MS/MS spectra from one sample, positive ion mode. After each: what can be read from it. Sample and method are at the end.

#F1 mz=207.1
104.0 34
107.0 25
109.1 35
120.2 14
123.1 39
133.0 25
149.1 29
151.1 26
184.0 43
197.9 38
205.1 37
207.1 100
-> Ion formula probably C13H19O2+. The call may need more than this one scan. Observed at 185 s.

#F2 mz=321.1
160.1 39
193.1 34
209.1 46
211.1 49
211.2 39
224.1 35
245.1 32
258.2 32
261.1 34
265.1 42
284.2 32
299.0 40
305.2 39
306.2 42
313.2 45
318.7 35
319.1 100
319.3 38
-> Ion formula probably C16H21N2O5+. The call may need more than this one scan. Observed at 301 s.

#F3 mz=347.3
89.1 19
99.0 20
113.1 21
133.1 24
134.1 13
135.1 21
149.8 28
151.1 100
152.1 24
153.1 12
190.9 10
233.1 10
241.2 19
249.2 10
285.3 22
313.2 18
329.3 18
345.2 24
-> Ion formula probably C20H43O4+. Observed at 467 s.

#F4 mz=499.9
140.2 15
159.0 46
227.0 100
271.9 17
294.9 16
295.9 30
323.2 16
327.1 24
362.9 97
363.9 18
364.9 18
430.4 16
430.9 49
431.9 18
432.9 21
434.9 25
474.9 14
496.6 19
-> Likely inorganic or metal-containing ion. Confidence 0.65. Observed at 599 s.

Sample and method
Organism or sample type: Homo sapiens
Instrument: maXis
Study design: Skin swabs from many body sites of two healthy volunteers were analysed by LC-MS/MS to map the molecular composition of the skin surface in 3D. Beauty products used by the subjects and blanks are also included.
Sample: extract: ethanol-water (1:1); material: skin swab; clinical group: healthy; method: electrospray ionization (positive), C18 reverse phase, maXis Impact
Dataset: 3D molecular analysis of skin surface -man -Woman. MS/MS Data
